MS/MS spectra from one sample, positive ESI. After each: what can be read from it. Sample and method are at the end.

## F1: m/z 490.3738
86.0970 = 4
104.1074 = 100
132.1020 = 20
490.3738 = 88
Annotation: Likely LDGCC 16:0, CCCCCCCCCCCCCCCC(=O)OCC(O)COC(OCC[N+](C)(C)C)C(=O)[O-] or a close isomer (C26H51NO7, [M+H]+). (p = 0.84). Observed at 10.3 min.
Annotated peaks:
- 104.1074 C5H14NO+
- 132.1020 C6H14NO2+
- 490.3738 C26H52NO7+ precursor
Possible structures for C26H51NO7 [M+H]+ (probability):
- LDGCC 16:0, CCCCCCCCCCCCCCCC(=O)OCC(O)COC(OCC[N+](C)(C)C)C(=O)[O-] (0.84)
- none of these (0.16)

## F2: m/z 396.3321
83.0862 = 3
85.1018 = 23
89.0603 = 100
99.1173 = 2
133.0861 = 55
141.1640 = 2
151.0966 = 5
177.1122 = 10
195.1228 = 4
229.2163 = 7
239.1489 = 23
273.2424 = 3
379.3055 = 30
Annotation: Tentatively 2-[2-[2-[2-(2-decoxyethoxy)ethoxy]ethoxy]ethoxy]ethanol, CCCCCCCCCCOCCOCCOCCOCCOCCO or a related isomer (C20H42O6, [M+NH4]+). Likely class: Organooxygen compounds. (p = 0.51). Observed at 10.3 min.
Annotated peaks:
- 85.1018 C6H13+
- 89.0603 C4H9O2+
- 133.0861 C6H13O3+
- 151.0966 C6H15O4+
- 177.1122 C8H17O4+
- 239.1489 C10H23O6+
- 379.3055 C20H43O6+ (loss of NH3)
Possible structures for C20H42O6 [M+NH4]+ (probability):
- 2-[2-[2-[2-(2-decoxyethoxy)ethoxy]ethoxy]ethoxy]ethanol, CCCCCCCCCCOCCOCCOCCOCCOCCO (0.51)
- CCCCC(C)CCCCOCCOCCOCCOCCOCCO (0.06)
- CCCCCCC(C)CCOCCOCCOCCOCCOCCO (0.05)
- CC(C)CCCCCCCOCCOCCOCCOCCOCCO (0.04)
- CCCCCC(C)CCCOCCOCCOCCOCCOCCO (0.04)
- none of these (0.30)

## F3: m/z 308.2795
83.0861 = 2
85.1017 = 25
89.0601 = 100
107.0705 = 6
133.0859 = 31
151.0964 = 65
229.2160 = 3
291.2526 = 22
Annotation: Tentatively 2-[2-(2-decoxyethoxy)ethoxy]ethanol, CCCCCCCCCCOCCOCCOCCO or a related isomer (C16H34O4, [M+NH4]+). (p = 0.56). Observed at 10.3 min.
Annotated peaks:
- 85.1017 C6H13+
- 107.0705 C4H11O3+
- 151.0964 C6H15O4+
Possible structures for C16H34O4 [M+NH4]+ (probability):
- 2-[2-(2-decoxyethoxy)ethoxy]ethanol, CCCCCCCCCCOCCOCCOCCO (0.56)
- 2-[2-[2-(8-methylnonoxy)ethoxy]ethoxy]ethanol, CC(C)CCCCCCCOCCOCCOCCO (0.11)
- none of these (0.33)

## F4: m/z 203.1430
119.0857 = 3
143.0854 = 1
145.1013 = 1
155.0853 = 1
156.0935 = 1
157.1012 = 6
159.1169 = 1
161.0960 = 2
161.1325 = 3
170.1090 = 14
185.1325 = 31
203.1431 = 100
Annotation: Likely formula C14H18O ([M+H]+, ion C14H19O+). (p = 0.72). Observed at 10.4 min.
Annotated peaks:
- 119.0857 C9H11+ (loss of C5H8O)
- 143.0854 C11H11+ (loss of C3H8O)
- 157.1012 C12H13+ (loss of C2H6O)
- 161.0960 C11H13O+ (loss of C3H6)
- 161.1325 C12H17+ (loss of C2H2O)
- 170.1090 C13H14+•
- 185.1325 C14H17+ (loss of H2O)
- 203.1431 C14H19O+ precursor

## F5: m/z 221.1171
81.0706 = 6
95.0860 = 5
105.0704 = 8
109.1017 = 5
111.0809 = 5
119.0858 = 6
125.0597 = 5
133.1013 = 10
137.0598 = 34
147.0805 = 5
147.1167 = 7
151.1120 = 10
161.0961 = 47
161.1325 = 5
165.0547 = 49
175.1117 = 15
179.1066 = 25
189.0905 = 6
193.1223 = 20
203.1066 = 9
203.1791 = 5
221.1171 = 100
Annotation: Likely formula C13H16O3 ([M+H]+, ion C13H17O3+). (p = 0.77). Observed at 10.4 min.
Annotated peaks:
- 81.0706 C6H9+
- 95.0860 C7H11+
- 105.0704 C8H9+
- 109.1017 C8H13+
- 111.0809 C7H11O+
- 119.0858 C9H11+
- 125.0597 C7H9O2+ (loss of C6H8O)
- 133.1013 C10H13+ (loss of C3H4O3)
- 137.0598 C8H9O2+ (loss of C5H8O)
- 147.0805 C10H11O+ (loss of C3H6O2)
- 147.1167 C11H15+ (loss of C2H2O3)
- 151.1120 C10H15O+ (loss of C3H2O2)
- 161.0961 C11H13O+ (loss of C2H4O2)
- 165.0547 C9H9O3+ (loss of C4H8)
- 175.1117 C12H15O+ (loss of CH2O2)
- 179.1066 C11H15O2+ (loss of C2H2O)
- 193.1223 C12H17O2+ (loss of CO)
- 203.1066 C13H15O2+ (loss of H2O)
- 221.1171 C13H17O3+ precursor
Possible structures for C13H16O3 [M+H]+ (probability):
- CC(=O)C=CC12OC1(C)C=CC(=O)C2(C)C (0.29)
- 7-tert-butyl-1-oxaspiro[4.5]deca-6,9-diene-2,8-dione, CC(C)(C)C1=CC2(C=CC1=O)CCC(=O)O2 (0.05)
- none of these (0.66)

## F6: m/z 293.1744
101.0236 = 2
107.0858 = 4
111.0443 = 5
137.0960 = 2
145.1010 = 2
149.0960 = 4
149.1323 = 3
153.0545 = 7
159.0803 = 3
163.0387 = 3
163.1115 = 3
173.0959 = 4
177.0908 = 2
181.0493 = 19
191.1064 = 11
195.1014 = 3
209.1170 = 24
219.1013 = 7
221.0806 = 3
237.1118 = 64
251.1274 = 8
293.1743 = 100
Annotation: Likely formula C17H24O4 ([M+H]+, ion C17H25O4+). Observed at 10.4 min.

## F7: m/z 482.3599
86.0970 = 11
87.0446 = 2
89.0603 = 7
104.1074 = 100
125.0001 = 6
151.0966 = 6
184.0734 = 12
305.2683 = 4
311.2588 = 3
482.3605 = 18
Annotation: Probably LPC O-16:0, C24H52NO6P, as [M+H]+. (p = 0.82). Observed at 10.4 min.
Annotated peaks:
- 86.0970 C5H12N+
- 104.1074 C5H14NO+
- 125.0001 C2H6O4P+
- 184.0734 C5H15NO4P+
- 482.3605 C24H53NO6P+ precursor

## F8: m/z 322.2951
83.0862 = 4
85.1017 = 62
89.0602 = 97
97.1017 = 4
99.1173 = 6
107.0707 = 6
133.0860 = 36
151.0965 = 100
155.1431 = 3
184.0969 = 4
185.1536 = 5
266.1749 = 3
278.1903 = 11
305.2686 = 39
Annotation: Tentatively 2-[2-(2-undecoxyethoxy)ethoxy]ethanol, CCCCCCCCCCCOCCOCCOCCO or a related isomer (C17H36O4, [M+NH4]+). (p = 0.69). Observed at 10.4 min.
Annotated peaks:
- 83.0862 C6H11+
- 85.1017 C6H13+
- 97.1017 C7H13+
- 99.1173 C7H15+
- 107.0707 C4H11O3+
- 151.0965 C6H15O4+
- 305.2686 C17H37O4+ (loss of NH3)
Possible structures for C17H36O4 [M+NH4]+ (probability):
- 2-[2-(2-undecoxyethoxy)ethoxy]ethanol, CCCCCCCCCCCOCCOCCOCCO (0.69)
- 2-[2-[2-(9-methyldecoxy)ethoxy]ethoxy]ethanol, CC(C)CCCCCCCCOCCOCCOCCO (0.07)
- none of these (0.24)

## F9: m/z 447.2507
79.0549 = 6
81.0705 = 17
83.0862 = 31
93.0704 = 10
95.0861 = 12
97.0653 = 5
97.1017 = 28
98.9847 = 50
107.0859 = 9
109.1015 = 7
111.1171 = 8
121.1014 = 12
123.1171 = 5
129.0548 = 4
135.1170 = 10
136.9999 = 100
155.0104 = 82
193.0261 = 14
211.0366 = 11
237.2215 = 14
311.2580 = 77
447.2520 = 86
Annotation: Ion formula probably C22H40O7P+. Likely class: Glycerophospholipids. (p = 0.78). Observed at 10.5 min.
Annotated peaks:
- 79.0549 C6H7+
- 81.0705 C6H9+
- 83.0862 C6H11+
- 93.0704 C7H9+
- 95.0861 C7H11+
- 97.0653 C6H9O+
- 97.1017 C7H13+
- 98.9847 H4O4P+
- 107.0859 C8H11+
- 109.1015 C8H13+
- 111.1171 C8H15+
- 121.1014 C9H13+
- 123.1171 C9H15+
- 135.1170 C10H15+
- 136.9999 C3H6O4P+
- 155.0104 C3H8O5P+
- 193.0261 C6H10O5P+
- 211.0366 C6H12O6P+
- 237.2215 C16H29O+
- 311.2580 C19H35O3+
- 447.2520 C22H40O7P+ precursor

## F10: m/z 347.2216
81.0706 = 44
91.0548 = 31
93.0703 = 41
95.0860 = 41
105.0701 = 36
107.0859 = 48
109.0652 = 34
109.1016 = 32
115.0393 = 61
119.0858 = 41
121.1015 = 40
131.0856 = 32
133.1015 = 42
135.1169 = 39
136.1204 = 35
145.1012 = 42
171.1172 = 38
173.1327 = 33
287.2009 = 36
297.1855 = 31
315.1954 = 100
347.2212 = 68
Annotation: Likely formula C21H30O4 ([M+H]+, ion C21H31O4+). (p = 0.82). Observed at 10.5 min.
Annotated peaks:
- 81.0706 C6H9+
- 91.0548 C7H7+
- 93.0703 C7H9+
- 95.0860 C7H11+
- 105.0701 C8H9+
- 107.0859 C8H11+
- 109.0652 C7H9O+
- 109.1016 C8H13+
- 115.0393 C5H7O3+
- 119.0858 C9H11+
- 121.1015 C9H13+
- 131.0856 C10H11+
- 133.1015 C10H13+
- 135.1169 C10H15+
- 145.1012 C11H13+
- 171.1172 C13H15+
- 173.1327 C13H17+
- 287.2009 C19H27O2+ (loss of C2H4O2)
- 297.1855 C20H25O2+ (loss of CH6O2)
- 347.2212 C21H31O4+ precursor

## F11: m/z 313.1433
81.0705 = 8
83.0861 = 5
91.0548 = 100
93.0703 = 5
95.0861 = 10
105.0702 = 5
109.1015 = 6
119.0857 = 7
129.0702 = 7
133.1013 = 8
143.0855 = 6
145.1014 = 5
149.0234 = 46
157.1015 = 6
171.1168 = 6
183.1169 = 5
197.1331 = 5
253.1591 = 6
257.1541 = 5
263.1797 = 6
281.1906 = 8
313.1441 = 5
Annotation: Likely formula C19H20O4 ([M+H]+, ion C19H21O4+). Likely class: Benzene and substituted derivatives. (p = 0.84). Observed at 10.5 min.
Annotated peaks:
- 81.0705 C6H9+
- 83.0861 C6H11+
- 91.0548 C7H7+
- 93.0703 C7H9+
- 95.0861 C7H11+
- 105.0702 C8H9+
- 109.1015 C8H13+
- 119.0857 C9H11+
- 129.0702 C10H9+
- 133.1013 C10H13+
- 143.0855 C11H11+
- 145.1014 C11H13+
- 149.0234 C8H5O3+
- 157.1015 C12H13+
- 171.1168 C13H15+
- 183.1169 C14H15+
- 197.1331 C15H17+
- 257.1541 C17H21O2+ (loss of C2O2)
- 313.1441 C19H21O4+ precursor
Possible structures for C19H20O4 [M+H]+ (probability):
- Neopentyl glycol dibenzoate, CC(C)(COC(=O)c1ccccc1)COC(=O)c1ccccc1 (0.06)
- Benzyl butyl phthalate, CCCCOC(=O)c1ccccc1C(=O)OCc1ccccc1 (0.06)
- none of these (0.88)

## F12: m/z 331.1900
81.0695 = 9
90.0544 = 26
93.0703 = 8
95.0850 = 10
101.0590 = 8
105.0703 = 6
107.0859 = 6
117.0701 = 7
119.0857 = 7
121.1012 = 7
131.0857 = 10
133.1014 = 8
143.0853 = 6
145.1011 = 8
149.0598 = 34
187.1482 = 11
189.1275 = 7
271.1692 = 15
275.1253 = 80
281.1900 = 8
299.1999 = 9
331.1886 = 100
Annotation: Losses from the precursor: C2H4O2 to 271.1692. Low-mass fragments fit 133.1014 C10H13+, 131.0857 C10H11+, 121.1012 C9H13+, 119.0857 C9H11+, 117.0701 C9H9+, 107.0859 C8H11+, 105.0703 C8H9+, 93.0703 C7H9+. No confident formula. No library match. Observed at 10.5 min.

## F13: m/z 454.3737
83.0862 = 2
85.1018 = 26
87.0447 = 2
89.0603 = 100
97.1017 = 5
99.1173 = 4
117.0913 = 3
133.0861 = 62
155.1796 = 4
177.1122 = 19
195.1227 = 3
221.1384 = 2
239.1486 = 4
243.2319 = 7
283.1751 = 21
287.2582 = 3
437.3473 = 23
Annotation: Tentatively CCCCCCCCCCCOCCOCCOCCOCCOCCOCCO or a related isomer (C23H48O7, [M+NH4]+). (p = 0.66). Observed at 10.5 min.
Annotated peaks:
- 85.1018 C6H13+
- 89.0603 C4H9O2+
- 97.1017 C7H13+
- 133.0861 C6H13O3+
- 155.1796 C11H23+
- 177.1122 C8H17O4+
- 243.2319 C15H31O2+
- 283.1751 C12H27O7+
- 437.3473 C23H49O7+ (loss of NH3)
Possible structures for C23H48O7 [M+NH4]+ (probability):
- CCCCCCCCCCCOCCOCCOCCOCCOCCOCCO (0.66)
- none of these (0.34)

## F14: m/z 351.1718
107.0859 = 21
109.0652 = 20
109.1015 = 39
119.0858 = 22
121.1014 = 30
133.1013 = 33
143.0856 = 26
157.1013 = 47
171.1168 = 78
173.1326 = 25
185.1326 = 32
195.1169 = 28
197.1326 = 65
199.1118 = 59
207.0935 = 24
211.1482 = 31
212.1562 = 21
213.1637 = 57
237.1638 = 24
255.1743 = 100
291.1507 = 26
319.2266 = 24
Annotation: Losses from the precursor: C2H4O2 to 291.1507. Low-mass fragments fit 173.1326 C13H17+, 171.1168 C13H15+, 157.1013 C12H13+, 143.0856 C11H11+, 133.1013 C10H13+, 121.1014 C9H13+, 119.0858 C9H11+, 109.1015 C8H13+, 109.0652 C7H9O+, 107.0859 C8H11+. No confident formula. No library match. Observed at 10.6 min.

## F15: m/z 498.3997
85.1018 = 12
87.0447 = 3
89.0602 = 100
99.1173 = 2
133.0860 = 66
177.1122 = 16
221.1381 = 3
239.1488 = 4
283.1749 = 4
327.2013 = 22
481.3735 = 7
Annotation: Tentatively CCCCCCCCCCCOCCOCCOCCOCCOCCOCCOCCO or a related isomer (C25H52O8, [M+NH4]+). Likely class: Organooxygen compounds. (p = 0.55). Observed at 10.6 min.
Annotated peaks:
- 85.1018 C6H13+
- 89.0602 C4H9O2+
- 133.0860 C6H13O3+
- 177.1122 C8H17O4+
- 481.3735 C25H53O8+ (loss of NH3)
Possible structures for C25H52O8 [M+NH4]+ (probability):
- CCCCCCCCCCCOCCOCCOCCOCCOCCOCCOCCO (0.55)
- none of these (0.45)

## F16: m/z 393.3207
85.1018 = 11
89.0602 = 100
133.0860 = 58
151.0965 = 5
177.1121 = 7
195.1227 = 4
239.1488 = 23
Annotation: Tentatively 2-[2-[2-[2-(2-undecoxyethoxy)ethoxy]ethoxy]ethoxy]ethanol, CCCCCCCCCCCOCCOCCOCCOCCOCCO or a related isomer (C21H44O6, [M+H]+). Likely class: Organooxygen compounds. (p = 0.52). Observed at 10.6 min.
Annotated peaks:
- 85.1018 C6H13+
- 151.0965 C6H15O4+
- 195.1227 C8H19O5+
- 239.1488 C10H23O6+
Possible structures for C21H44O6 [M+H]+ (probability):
- 2-[2-[2-[2-(2-undecoxyethoxy)ethoxy]ethoxy]ethoxy]ethanol, CCCCCCCCCCCOCCOCCOCCOCCOCCO (0.52)
- CCCCCCCCC(C)COCCOCCOCCOCCOCCO (0.04)
- CCCCCCCC(C)CCOCCOCCOCCOCCOCCO (0.03)
- CCCCCCC(C)CCCOCCOCCOCCOCCOCCO (0.03)
- none of these (0.38)

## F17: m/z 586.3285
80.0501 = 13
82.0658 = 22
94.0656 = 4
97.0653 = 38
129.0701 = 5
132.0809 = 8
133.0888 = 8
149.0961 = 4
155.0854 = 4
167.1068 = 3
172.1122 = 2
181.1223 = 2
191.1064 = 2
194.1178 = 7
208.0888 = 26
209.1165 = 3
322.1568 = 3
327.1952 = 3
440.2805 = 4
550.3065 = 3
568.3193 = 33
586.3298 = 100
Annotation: Losses from the precursor: H2O to 568.3193. Low-mass fragments fit 172.1122 C12H14N+, 132.0809 C9H10N+, 129.0701 C10H9+, 97.0653 C6H9O+, 94.0656 C6H8N+, 82.0658 C5H8N+, 80.0501 C5H6N+. Formula candidates: C35H44N3O5+ (score 0.10, explains 93%). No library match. Observed at 10.6 min.

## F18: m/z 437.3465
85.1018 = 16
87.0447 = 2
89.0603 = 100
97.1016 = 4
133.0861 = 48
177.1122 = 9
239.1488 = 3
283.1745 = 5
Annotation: Tentatively CCCCCCCCCCCOCCOCCOCCOCCOCCOCCO or a related isomer (C23H48O7, [M+H]+). (p = 0.58). Observed at 10.6 min.
Annotated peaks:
- 85.1018 C6H13+
- 89.0603 C4H9O2+
- 133.0861 C6H13O3+
- 177.1122 C8H17O4+
Possible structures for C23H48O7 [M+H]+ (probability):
- CCCCCCCCCCCOCCOCCOCCOCCOCCOCCO (0.58)
- none of these (0.42)

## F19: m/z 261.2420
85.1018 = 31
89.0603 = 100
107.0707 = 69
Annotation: Likely 2-(2-undecoxyethoxy)ethanol, CCCCCCCCCCCOCCOCCO or a close isomer (C15H32O3, [M+H]+). (p = 0.72). Observed at 10.6 min.
Annotated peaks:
- 85.1018 C6H13+
- 107.0707 C4H11O3+
Possible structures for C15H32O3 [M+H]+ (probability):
- 2-(2-undecoxyethoxy)ethanol, CCCCCCCCCCCOCCOCCO (0.72)
- none of these (0.28)

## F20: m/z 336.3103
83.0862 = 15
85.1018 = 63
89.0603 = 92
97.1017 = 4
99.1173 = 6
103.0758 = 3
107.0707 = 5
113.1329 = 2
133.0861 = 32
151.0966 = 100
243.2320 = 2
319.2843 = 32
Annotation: Likely Triethylene Glycol Monododecyl Ether, CCCCCCCCCCCCOCCOCCOCCO or a close isomer (C18H38O4, [M+NH4]+). Likely class: Organooxygen compounds. (p = 0.72). Observed at 10.7 min.
Annotated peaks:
- 83.0862 C6H11+
- 85.1018 C6H13+
- 97.1017 C7H13+
- 99.1173 C7H15+
- 107.0707 C4H11O3+
- 151.0966 C6H15O4+
- 319.2843 C18H39O4+ (loss of NH3)
Possible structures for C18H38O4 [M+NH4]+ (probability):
- Triethylene Glycol Monododecyl Ether, CCCCCCCCCCCCOCCOCCOCCO (0.72)
- 2-[2-[2-(10-methylundecoxy)ethoxy]ethoxy]ethanol, CC(C)CCCCCCCCCOCCOCCOCCO (0.06)
- 2-[2-[2-(3-methylundecoxy)ethoxy]ethoxy]ethanol, CCCCCCCCC(C)CCOCCOCCOCCO (0.05)
- 2-[2-[2-(9-methylundecoxy)ethoxy]ethoxy]ethanol, CCC(C)CCCCCCCCOCCOCCOCCO (0.04)
- 2-[2-[2-(5-methylundecoxy)ethoxy]ethoxy]ethanol, CCCCCCC(C)CCCCOCCOCCOCCO (0.03)
- none of these (0.10)

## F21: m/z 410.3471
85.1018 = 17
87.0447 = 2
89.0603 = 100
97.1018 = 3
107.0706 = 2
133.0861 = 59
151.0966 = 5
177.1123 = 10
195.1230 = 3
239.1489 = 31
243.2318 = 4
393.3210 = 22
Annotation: Tentatively 2-[2-[2-[2-(2-undecoxyethoxy)ethoxy]ethoxy]ethoxy]ethanol, CCCCCCCCCCCOCCOCCOCCOCCOCCO or a related isomer (C21H44O6, [M+NH4]+). Likely class: Organooxygen compounds. (p = 0.66). Observed at 10.7 min.
Annotated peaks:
- 85.1018 C6H13+
- 151.0966 C6H15O4+
- 239.1489 C10H23O6+
Possible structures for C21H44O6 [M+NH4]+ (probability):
- 2-[2-[2-[2-(2-undecoxyethoxy)ethoxy]ethoxy]ethoxy]ethanol, CCCCCCCCCCCOCCOCCOCCOCCOCCO (0.66)
- CC(C)CCCCCCCCOCCOCCOCCOCCOCCO (0.05)
- none of these (0.29)

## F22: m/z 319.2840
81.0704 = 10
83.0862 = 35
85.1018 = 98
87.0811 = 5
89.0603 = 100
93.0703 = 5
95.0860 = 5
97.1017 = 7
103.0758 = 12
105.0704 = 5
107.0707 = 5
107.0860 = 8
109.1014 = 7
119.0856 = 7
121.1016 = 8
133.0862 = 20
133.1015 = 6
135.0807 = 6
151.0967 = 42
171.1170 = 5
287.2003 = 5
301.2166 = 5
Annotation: Likely Triethylene Glycol Monododecyl Ether, CCCCCCCCCCCCOCCOCCOCCO or a close isomer (C18H38O4, [M+H]+). (p = 0.75). Observed at 10.7 min.
Annotated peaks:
- 81.0704 C6H9+
- 83.0862 C6H11+
- 85.1018 C6H13+
- 87.0811 C5H11O+
- 93.0703 C7H9+
- 95.0860 C7H11+
- 97.1017 C7H13+
- 103.0758 C5H11O2+
- 105.0704 C8H9+
- 107.0707 C4H11O3+
- 107.0860 C8H11+
- 109.1014 C8H13+
- 119.0856 C9H11+
- 121.1016 C9H13+
- 133.1015 C10H13+
- 151.0967 C6H15O4+
Possible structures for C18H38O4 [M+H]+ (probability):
- Triethylene Glycol Monododecyl Ether, CCCCCCCCCCCCOCCOCCOCCO (0.75)
- none of these (0.25)

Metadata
Source given for the study: environmental samples
MS platform: Q Exactive
Study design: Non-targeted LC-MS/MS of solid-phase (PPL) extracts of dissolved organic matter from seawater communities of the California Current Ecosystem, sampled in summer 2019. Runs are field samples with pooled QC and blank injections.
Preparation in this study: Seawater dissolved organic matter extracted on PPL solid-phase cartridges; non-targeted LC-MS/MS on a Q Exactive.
Extract: PPL solid-phase extraction
Setting: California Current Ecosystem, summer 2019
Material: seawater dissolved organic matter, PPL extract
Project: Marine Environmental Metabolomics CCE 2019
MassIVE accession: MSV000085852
